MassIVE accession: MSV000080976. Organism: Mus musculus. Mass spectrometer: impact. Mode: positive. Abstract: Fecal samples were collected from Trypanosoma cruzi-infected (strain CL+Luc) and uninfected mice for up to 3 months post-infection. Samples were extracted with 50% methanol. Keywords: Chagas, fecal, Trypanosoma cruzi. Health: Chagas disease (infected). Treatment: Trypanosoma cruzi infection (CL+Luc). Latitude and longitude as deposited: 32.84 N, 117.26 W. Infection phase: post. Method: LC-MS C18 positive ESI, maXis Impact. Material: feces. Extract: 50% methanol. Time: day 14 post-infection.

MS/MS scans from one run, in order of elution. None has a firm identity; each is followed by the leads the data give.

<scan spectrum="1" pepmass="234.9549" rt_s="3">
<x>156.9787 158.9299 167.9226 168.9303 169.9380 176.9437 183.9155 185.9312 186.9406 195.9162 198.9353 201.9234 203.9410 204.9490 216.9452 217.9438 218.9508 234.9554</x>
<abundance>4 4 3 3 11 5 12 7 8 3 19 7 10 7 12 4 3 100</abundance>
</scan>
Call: Likely inorganic or metal-containing ion. Estimated probability 0.80.

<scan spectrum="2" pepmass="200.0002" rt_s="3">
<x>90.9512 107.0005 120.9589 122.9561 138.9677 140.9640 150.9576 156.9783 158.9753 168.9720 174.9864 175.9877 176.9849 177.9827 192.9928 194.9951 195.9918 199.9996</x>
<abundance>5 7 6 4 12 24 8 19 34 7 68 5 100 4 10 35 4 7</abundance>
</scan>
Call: Likely inorganic or metal-containing ion. Estimated probability 0.80.

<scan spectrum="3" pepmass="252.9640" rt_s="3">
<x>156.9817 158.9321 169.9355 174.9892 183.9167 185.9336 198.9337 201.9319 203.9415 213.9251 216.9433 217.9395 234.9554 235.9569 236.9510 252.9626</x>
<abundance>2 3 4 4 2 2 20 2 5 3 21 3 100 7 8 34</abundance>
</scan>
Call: Likely inorganic or metal-containing ion. Estimated probability 0.80.

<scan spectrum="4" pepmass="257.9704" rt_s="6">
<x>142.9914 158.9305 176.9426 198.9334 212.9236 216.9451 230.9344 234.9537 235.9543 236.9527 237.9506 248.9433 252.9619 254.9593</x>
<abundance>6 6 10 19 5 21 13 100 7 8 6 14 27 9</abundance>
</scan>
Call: Likely inorganic or metal-containing ion. Estimated probability 0.80.

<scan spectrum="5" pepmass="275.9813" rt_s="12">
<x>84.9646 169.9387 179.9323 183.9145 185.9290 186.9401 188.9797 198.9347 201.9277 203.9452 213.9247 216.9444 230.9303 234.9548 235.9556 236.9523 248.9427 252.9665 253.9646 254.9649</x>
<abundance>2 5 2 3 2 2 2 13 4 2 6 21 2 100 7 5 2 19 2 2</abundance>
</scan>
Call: Likely inorganic or metal-containing ion. Estimated probability 0.80.

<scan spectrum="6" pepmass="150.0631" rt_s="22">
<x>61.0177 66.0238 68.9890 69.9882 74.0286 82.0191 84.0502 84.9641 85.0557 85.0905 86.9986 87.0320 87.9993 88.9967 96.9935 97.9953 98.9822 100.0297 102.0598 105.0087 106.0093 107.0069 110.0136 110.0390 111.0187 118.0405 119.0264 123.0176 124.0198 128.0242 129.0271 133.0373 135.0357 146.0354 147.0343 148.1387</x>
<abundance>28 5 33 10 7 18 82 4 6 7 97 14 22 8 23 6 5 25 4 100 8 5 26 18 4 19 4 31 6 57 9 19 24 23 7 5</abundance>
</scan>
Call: Losses from the precursor: NH3 to 133.0373.

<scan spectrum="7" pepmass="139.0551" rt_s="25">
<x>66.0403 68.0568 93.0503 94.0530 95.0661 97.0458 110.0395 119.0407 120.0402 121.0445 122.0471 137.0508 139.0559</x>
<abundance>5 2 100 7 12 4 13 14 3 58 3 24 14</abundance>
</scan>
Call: Losses from the precursor: H2O to 121.0445, CO2 to 95.0661, CH2O2 to 93.0503.

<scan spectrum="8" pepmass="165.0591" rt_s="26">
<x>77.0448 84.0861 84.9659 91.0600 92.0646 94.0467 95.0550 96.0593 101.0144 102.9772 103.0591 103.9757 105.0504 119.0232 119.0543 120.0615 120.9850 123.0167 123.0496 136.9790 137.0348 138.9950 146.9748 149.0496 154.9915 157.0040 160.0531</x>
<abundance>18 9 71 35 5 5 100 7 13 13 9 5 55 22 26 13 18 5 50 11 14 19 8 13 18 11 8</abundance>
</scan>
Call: Likely inorganic or metal-containing ion. This scan alone may not settle the call. Estimated probability 0.65.

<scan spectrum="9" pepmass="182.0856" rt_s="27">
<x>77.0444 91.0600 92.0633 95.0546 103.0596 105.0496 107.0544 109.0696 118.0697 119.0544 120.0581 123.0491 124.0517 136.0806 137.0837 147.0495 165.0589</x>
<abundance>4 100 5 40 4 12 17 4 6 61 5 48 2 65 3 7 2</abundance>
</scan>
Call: Losses from the precursor: CH2O2 to 136.0806, C2H5NO2 to 107.0544.

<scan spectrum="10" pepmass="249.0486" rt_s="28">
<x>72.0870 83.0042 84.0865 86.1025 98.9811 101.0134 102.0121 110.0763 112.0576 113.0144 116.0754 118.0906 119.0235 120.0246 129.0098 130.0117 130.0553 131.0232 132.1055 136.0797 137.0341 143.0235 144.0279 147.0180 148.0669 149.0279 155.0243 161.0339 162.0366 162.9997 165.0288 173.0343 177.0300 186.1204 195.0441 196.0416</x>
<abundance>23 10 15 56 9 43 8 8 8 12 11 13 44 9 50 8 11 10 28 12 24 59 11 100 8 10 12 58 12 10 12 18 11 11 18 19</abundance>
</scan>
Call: Reads as calcium adduct ion (CaC11H14N2Cl+). Estimated probability 0.58.

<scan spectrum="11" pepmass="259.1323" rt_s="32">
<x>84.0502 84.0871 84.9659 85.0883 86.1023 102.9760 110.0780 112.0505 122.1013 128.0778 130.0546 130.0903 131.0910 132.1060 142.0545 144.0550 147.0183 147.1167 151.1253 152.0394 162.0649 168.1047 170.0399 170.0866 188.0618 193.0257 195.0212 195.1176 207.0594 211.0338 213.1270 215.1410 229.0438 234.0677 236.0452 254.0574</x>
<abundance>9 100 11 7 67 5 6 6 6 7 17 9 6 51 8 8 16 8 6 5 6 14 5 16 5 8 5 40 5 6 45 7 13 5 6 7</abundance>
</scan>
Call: Losses from the precursor: CH2O2 to 213.1270. By mass alone: 112.0505 C4H6N3O+.

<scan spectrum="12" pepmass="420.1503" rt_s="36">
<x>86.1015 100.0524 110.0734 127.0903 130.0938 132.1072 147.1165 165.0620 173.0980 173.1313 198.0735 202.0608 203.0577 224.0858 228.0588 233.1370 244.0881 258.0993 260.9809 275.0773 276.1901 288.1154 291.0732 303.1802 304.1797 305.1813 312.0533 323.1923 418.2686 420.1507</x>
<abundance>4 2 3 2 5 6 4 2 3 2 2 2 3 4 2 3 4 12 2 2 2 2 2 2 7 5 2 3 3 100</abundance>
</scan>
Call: Best ion formula, uncertain: C15H27NNaO11+. This scan alone may not settle the call.

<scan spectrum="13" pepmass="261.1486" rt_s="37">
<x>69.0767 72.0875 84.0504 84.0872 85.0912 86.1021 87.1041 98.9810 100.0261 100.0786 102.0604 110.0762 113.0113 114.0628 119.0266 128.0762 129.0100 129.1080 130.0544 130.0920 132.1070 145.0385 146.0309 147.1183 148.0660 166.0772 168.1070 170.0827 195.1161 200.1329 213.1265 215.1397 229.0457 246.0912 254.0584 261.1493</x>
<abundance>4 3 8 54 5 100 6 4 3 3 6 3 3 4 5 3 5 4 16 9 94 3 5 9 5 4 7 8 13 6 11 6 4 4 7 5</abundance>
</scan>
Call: By mass alone: 147.1183 C11H15+.

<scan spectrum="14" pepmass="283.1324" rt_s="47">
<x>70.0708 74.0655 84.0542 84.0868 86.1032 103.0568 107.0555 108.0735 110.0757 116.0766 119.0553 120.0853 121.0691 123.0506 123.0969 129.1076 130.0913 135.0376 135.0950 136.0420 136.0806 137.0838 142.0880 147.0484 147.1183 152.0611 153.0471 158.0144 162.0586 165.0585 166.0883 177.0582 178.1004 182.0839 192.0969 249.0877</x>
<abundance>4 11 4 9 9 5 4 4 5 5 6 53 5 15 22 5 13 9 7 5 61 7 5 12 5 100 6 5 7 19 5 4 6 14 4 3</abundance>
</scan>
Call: Best ion formula, uncertain: C13H19N2O5+.

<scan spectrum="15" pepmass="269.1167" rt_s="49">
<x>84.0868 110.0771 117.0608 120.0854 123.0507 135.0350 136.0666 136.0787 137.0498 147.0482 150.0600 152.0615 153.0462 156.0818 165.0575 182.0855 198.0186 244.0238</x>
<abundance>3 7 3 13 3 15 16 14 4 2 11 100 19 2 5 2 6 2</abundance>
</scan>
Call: Candidate ion formulas, none certain: C10H22O6P+ 0.11.

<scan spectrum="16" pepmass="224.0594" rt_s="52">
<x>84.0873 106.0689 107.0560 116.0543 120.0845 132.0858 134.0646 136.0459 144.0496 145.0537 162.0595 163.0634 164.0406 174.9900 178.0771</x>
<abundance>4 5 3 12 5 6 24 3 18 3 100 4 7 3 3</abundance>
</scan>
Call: Best ion formula, uncertain: C7H14NO5S+. This ion alone may not settle the call. Estimated probability 0.68.
Peaks: 106.0689 C4H12NS+ (C3H2O5 lost) | 116.0543 C5H10NS+ (C2H4O5 lost) | 134.0646 C5H12NOS+ (C2H2O4 lost) | 144.0496 C6H10NOS+ (CH4O4 lost) | 162.0595 C6H12NO2S+ (CH2O3 lost)
